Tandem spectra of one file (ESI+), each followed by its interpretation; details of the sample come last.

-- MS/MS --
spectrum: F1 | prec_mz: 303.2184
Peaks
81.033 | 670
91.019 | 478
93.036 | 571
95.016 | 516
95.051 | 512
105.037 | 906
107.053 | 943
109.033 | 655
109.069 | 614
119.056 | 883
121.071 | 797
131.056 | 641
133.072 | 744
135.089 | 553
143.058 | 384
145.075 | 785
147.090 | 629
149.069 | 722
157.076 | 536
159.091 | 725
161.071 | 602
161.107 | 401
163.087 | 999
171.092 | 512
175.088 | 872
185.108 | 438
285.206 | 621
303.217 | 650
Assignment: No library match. No confident formula. By mass alone: 161.107 C10H13N2+, 157.076 C10H9N2+, 81.033 C5H5O+. Observed at 1 s.

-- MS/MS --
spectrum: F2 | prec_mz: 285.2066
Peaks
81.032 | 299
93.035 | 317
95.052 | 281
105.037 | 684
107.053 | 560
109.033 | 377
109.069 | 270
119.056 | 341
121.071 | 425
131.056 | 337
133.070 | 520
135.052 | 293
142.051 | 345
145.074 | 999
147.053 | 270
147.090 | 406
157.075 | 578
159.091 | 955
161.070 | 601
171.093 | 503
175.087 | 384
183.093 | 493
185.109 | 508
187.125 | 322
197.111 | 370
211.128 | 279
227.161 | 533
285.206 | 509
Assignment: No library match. No confident formula. Observed at 3 s.

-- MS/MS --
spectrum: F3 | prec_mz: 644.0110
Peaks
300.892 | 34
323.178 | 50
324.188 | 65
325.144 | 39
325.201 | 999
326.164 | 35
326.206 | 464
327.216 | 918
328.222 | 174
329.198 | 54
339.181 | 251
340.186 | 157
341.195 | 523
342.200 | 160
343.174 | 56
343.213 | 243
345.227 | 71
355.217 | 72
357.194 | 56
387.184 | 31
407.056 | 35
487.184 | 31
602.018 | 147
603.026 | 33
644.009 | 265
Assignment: Likely inorganic or metal-containing ion. This scan alone may not settle the call. Confidence 0.78. Observed at 8 s.

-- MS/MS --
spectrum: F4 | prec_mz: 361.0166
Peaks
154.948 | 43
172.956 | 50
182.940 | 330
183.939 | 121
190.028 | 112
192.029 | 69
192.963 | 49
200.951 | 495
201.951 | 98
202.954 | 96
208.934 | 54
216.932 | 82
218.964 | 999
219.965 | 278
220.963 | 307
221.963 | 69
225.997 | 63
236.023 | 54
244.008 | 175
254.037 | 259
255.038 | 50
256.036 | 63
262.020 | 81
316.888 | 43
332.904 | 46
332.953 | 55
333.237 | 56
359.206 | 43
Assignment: Likely inorganic or metal-containing ion. Confidence 0.80. Observed at 13 s.

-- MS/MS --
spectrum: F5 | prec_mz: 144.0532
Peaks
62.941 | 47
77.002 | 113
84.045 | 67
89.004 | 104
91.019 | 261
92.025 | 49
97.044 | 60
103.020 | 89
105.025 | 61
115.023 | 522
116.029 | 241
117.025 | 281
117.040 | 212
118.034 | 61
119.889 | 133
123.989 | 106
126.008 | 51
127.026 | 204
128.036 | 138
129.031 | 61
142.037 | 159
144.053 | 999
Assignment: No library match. No confident formula. Losses from the precursor: NH3 to 127.026. By mass alone: 84.045 C4H6NO+. Observed at 19 s.

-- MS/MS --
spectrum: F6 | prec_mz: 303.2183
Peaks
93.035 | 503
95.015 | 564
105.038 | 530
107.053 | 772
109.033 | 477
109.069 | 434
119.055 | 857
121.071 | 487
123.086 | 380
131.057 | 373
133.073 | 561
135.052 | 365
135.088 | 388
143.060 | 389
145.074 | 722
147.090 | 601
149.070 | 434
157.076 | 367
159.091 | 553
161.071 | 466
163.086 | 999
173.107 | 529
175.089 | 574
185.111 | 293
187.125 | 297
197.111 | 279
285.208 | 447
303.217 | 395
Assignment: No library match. No confident formula. Losses from the precursor: H2O to 285.208. By mass alone: 173.107 C11H13N2+, 157.076 C10H9N2+. Observed at 43 s.

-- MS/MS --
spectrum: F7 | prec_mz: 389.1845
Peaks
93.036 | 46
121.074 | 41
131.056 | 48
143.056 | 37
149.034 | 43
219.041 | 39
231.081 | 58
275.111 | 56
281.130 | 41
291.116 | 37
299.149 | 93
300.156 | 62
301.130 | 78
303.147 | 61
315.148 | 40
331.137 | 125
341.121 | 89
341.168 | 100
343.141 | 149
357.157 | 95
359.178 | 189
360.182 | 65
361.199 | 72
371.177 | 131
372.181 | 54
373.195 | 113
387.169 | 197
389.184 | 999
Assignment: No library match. No confident formula. Losses from the precursor: CH4O to 357.157, C2H6O to 343.141. Observed at 52 s.

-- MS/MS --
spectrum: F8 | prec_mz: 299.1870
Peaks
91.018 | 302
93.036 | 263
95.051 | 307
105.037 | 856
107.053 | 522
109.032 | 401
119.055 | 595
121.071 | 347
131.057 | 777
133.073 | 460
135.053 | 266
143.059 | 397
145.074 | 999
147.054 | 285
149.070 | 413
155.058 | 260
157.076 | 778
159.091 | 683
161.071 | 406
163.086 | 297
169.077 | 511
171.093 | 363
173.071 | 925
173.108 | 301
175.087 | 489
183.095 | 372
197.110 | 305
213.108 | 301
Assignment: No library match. No confident formula. By mass alone: 157.076 C10H9N2+. Observed at 53 s.

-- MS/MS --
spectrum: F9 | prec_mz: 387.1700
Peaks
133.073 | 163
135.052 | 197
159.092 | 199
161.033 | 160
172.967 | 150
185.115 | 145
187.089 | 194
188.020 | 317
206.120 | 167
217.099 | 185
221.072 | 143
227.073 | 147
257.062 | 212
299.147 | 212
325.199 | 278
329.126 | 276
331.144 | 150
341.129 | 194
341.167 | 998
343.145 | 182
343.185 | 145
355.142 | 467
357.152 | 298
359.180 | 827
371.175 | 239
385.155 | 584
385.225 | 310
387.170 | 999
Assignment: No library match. No confident formula. Losses from the precursor: C2H6O to 341.129. Observed at 58 s.

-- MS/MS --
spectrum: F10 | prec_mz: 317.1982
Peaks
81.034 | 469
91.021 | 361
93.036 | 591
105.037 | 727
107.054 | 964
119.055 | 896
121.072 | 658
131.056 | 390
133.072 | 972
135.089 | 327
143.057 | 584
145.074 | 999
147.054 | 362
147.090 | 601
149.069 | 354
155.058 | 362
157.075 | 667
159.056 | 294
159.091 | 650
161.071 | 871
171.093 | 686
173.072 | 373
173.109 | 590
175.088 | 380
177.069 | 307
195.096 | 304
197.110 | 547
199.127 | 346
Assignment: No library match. No confident formula. Observed at 63 s.

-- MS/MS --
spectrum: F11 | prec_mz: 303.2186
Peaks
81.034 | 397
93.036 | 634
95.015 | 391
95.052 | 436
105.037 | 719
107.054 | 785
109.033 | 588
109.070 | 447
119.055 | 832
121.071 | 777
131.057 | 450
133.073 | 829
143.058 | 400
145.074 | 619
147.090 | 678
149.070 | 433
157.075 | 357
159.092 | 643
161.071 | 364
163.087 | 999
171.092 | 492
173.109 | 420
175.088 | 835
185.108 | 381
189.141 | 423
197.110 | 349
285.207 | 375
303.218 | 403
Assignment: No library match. No confident formula. Losses from the precursor: H2O to 285.207. Observed at 73 s.

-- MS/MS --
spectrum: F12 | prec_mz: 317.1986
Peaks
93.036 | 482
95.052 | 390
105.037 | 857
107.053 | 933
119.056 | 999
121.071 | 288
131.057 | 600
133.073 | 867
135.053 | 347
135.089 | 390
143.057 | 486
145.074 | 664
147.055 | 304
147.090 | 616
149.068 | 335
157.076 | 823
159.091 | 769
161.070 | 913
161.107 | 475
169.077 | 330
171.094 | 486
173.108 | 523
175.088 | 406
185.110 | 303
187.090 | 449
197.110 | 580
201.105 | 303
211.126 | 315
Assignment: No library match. No confident formula. By mass alone: 161.107 C10H13N2+, 157.076 C10H9N2+. Observed at 94 s.

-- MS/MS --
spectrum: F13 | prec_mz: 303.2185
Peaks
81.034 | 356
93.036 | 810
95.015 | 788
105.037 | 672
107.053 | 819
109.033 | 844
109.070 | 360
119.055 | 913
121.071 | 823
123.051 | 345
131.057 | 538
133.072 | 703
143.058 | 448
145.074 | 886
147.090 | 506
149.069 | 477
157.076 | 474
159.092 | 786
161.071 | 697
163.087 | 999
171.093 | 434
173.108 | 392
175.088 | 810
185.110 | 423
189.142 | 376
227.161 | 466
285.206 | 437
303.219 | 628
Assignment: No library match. No confident formula. By mass alone: 157.076 C10H9N2+, 81.034 C5H5O+. Observed at 112 s.

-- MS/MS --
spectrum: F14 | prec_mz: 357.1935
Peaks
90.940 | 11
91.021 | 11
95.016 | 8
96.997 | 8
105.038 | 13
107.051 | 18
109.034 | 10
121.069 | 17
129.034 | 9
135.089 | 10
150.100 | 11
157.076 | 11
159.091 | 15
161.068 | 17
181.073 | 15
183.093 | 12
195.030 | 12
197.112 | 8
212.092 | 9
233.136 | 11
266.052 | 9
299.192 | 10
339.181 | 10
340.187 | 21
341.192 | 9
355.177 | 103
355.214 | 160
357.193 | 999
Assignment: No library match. No confident formula. By mass alone: 157.076 C10H9N2+. Observed at 126 s.

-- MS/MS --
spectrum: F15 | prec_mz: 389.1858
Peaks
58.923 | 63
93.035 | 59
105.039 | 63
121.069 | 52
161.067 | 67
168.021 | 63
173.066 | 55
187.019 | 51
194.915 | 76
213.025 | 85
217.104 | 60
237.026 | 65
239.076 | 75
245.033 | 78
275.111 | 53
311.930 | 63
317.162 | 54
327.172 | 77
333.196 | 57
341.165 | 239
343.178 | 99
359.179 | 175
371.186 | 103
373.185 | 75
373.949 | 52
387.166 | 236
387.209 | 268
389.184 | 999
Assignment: Best ion formula, uncertain: C24H25N2O3+. This scan alone may not settle the call. Observed at 131 s.

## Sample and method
Sample origin: Sarcophyton trocheliophorum
Mass spectrometer: maXis
Method: C18 reverse phase, ESI positive, maXis
Latitude and longitude as deposited: 7.08 N, 134.26 E
Extract: dichloromethane-methanol (1:1)
Material: soft coral crude extract
Setting: Turtle Cove
Title: Sarcophyton coral samples from Palau
Tags: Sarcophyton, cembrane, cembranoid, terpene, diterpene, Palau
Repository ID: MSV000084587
